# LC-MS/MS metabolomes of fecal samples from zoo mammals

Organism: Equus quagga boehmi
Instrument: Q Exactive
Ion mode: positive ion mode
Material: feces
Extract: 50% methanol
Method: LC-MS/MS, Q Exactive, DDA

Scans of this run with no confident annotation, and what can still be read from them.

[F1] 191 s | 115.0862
<mz>56.0498</mz><i>28</i> (C3H6N+ (loss of C2H5NO));<mz>58.0654</mz><i>215</i> (C3H8N+ (loss of C2H3NO));<mz>87.0916</mz><i>142</i> (C4H11N2+ (loss of CO));<mz>115.0866</mz><i>1000</i> (C5H11N2O+ precursor)
-> [M+H]+ of C5H10N2O; best candidate, uncertain: 1,3-Dimethyl-2-imidazolidinone, CN1CCN(C)C1=O.
Ranked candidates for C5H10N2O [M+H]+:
  1,3-Dimethyl-2-imidazolidinone, CN1CCN(C)C1=O, p=0.68
  1-methylpiperazin-2-one, CN1CCNCC1=O, p=0.07
  not listed, p=0.25

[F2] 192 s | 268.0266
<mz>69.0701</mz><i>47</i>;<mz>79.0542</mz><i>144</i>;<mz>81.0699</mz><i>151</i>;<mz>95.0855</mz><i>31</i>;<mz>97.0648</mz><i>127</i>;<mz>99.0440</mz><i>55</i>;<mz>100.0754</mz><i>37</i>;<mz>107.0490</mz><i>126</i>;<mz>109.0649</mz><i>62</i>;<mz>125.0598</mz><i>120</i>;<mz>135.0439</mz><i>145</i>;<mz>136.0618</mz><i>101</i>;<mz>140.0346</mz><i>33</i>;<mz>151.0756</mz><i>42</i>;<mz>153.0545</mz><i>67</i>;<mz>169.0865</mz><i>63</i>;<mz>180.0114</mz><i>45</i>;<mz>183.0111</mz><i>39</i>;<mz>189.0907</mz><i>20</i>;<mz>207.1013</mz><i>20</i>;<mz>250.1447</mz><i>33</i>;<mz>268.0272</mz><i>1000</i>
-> Tentative formulas, best first: C11H10NO5S+ (score 0.72, explains 76%). Top candidate: [M+H]+ of C11H9NO5S. If C11H10NO5S+: peaks explained: 183.0111 C8H7O3S+, 180.0114 C8H6NO2S+, 153.0545 C8H9O3+, 140.0346 C6H6NO3+, 135.0439 C8H7O2+, 107.0490 C7H7O+, 99.0440 C5H7O2+, 79.0542 C6H7+. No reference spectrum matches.

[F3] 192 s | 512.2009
<mz>140.0706</mz><i>177</i> (C7H10NO2+);<mz>148.0757</mz><i>253</i> (C9H10NO+);<mz>261.1234</mz><i>77</i> (C14H17N2O3+);<mz>267.1136</mz><i>43</i> (C16H15N2O2+);<mz>287.1386</mz><i>245</i> (C16H19N2O3+);<mz>299.1386</mz><i>196</i> (C17H19N2O3+);<mz>309.1230</mz><i>94</i> (C18H17N2O3+);<mz>313.1179</mz><i>43</i> (C17H17N2O4+ (loss of C9H13NO4));<mz>325.1192</mz><i>67</i> (C18H17N2O4+ (loss of C8H13NO4));<mz>327.1334</mz><i>1000</i> (C18H19N2O4+ (loss of C8H11NO4));<mz>335.1005</mz><i>51</i>;<mz>353.1129</mz><i>285</i> (C19H17N2O5+ (loss of C7H13NO3))
-> Tentative composition C26H30N3O8+.

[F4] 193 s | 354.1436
<mz>70.0653</mz><i>84</i> (C4H8N+);<mz>84.0807</mz><i>80</i> (C5H10N+);<mz>130.0651</mz><i>560</i> (C9H8N+);<mz>150.0549</mz><i>943</i> (C8H8NO2+);<mz>152.0704</mz><i>1000</i> (C8H10NO2+);<mz>159.0917</mz><i>297</i> (C10H11N2+ (loss of C9H9NO4));<mz>163.0868</mz><i>304</i> (C9H11N2O+ (loss of C10H9NO3));<mz>164.0700</mz><i>110</i> (C9H10NO2+ (loss of C10H10N2O2));<mz>181.0966</mz><i>236</i> (C9H13N2O2+ (loss of C10H7NO2));<mz>182.0809</mz><i>103</i> (C9H12NO3+ (loss of C10H8N2O));<mz>188.0705</mz><i>93</i> (C11H10NO2+ (loss of C8H10N2O2));<mz>207.0759</mz><i>249</i> (C10H11N2O3+ (loss of C9H9NO));<mz>225.0868</mz><i>705</i> (C10H13N2O4+ (loss of C9H7N));<mz>249.1028</mz><i>247</i> (C16H13N2O+ (loss of C3H7NO3));<mz>267.1118</mz><i>272</i> (C16H15N2O2+ (loss of C3H5NO2));<mz>275.1173</mz><i>538</i> (C18H15N2O+ (loss of CH5NO3));<mz>281.1284</mz><i>886</i> (C17H17N2O2+ (loss of C2H3NO2));<mz>292.1448</mz><i>324</i> (C18H18N3O+ (loss of CH2O3));<mz>293.1280</mz><i>454</i> (C18H17N2O2+ (loss of CH3NO2));<mz>308.8998</mz><i>79</i>;<mz>310.1548</mz><i>265</i> (C18H20N3O2+ (loss of CO2));<mz>354.1445</mz><i>79</i> (C19H20N3O4+ precursor)
-> [M+H]+ of C19H19N3O4; best candidate, uncertain: Cc1ncc(CO)c(C2NC(C(=O)O)Cc3c2[nH]c2ccccc32)c1O.
Ranked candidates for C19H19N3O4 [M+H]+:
  Cc1ncc(CO)c(C2NC(C(=O)O)Cc3c2[nH]c2ccccc32)c1O, p=0.51
  not listed, p=0.49

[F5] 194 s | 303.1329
<mz>110.0713</mz><i>88</i>;<mz>116.0709</mz><i>79</i> (C5H10NO2+ (loss of C11H9NO2));<mz>122.0599</mz><i>57</i> (C7H8NO+ (loss of C9H11NO3));<mz>128.0705</mz><i>105</i> (C6H10NO2+ (loss of C10H9NO2));<mz>140.0706</mz><i>89</i> (C7H10NO2+ (loss of C9H9NO2));<mz>141.0786</mz><i>109</i>;<mz>142.0863</mz><i>214</i> (C7H12NO2+ (loss of C9H7NO2));<mz>162.0550</mz><i>1000</i> (C9H8NO2+ (loss of C7H11NO2));<mz>180.0806</mz><i>68</i> (C13H10N+ (loss of C3H9NO4));<mz>188.0717</mz><i>67</i>;<mz>212.1074</mz><i>60</i> (C14H14NO+ (loss of C2H5NO3));<mz>224.1069</mz><i>62</i> (C15H14NO+ (loss of CH5NO3));<mz>226.0865</mz><i>90</i> (C14H12NO2+ (loss of C2H7NO2));<mz>230.1179</mz><i>158</i> (C14H16NO2+ (loss of C2H3NO2));<mz>243.1127</mz><i>59</i> (C14H15N2O2+ (loss of C2H4O2));<mz>248.1755</mz><i>74</i>;<mz>256.1924</mz><i>248</i>;<mz>257.1795</mz><i>190</i>;<mz>261.1234</mz><i>77</i> (C14H17N2O3+ (loss of C2H2O));<mz>285.1231</mz><i>103</i> (C16H17N2O3+ (loss of H2O));<mz>286.1068</mz><i>320</i> (C16H16NO4+ (loss of NH3));<mz>303.1371</mz><i>209</i> (C16H19N2O4+ precursor)
-> Likely formula C16H18N2O4 ([M+H]+, ion C16H19N2O4+). This scan alone may not settle the call.
Ranked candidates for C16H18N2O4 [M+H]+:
  O=C(O)CCCC1NC(C(=O)O)Cc2c1[nH]c1ccccc21 (in silico), p=0.12
  O=C(O)CCCC1(C(=O)O)NCCc2c1[nH]c1ccccc21, p=0.04
  not listed, p=0.84

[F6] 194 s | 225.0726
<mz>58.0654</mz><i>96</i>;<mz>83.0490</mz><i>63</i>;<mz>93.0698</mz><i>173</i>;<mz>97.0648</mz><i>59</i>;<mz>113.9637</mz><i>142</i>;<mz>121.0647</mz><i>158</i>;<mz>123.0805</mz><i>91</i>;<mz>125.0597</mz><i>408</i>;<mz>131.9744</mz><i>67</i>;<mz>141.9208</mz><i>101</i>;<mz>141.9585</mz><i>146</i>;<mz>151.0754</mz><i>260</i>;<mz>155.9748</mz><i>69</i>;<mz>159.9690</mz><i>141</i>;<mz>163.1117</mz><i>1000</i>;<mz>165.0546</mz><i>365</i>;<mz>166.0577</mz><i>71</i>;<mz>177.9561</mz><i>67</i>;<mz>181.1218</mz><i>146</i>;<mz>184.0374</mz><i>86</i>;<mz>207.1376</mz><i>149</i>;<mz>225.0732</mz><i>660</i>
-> Composition C9H14NaO5+; not identified further. Another ion of the same compound would help confirm this.

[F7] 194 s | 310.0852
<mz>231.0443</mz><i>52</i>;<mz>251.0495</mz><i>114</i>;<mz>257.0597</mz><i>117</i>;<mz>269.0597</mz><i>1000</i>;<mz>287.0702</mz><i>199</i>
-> Tentative formulas, best first: C21H12NO2+ (score 0.81, explains 81%). Top candidate: [M+H]+ of C21H11NO2. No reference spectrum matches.

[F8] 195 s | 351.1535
<mz>84.0807</mz><i>41</i> (C5H10N+);<mz>140.0707</mz><i>123</i> (C7H10NO2+);<mz>180.0654</mz><i>112</i> (C9H10NO3+ (loss of C8H13NO3));<mz>229.0972</mz><i>106</i> (C13H13N2O2+ (loss of C4H10O4));<mz>243.1120</mz><i>69</i> (C14H15N2O2+ (loss of C3H8O4));<mz>271.1073</mz><i>1000</i> (C15H15N2O3+ (loss of C2H8O3));<mz>273.1230</mz><i>713</i> (C15H17N2O3+ (loss of C2H6O3));<mz>275.1383</mz><i>90</i> (C15H19N2O3+ (loss of C2H4O3));<mz>283.1078</mz><i>70</i> (C16H15N2O3+ (loss of CH8O3));<mz>287.1392</mz><i>151</i> (C16H19N2O3+ (loss of CH2O2 + H2O));<mz>301.1180</mz><i>833</i> (C16H17N2O4+ (loss of CH6O2));<mz>319.1287</mz><i>433</i> (C16H19N2O5+ (loss of CH4O))
-> Likely formula C17H22N2O6 ([M+H]+, ion C17H23N2O6+).
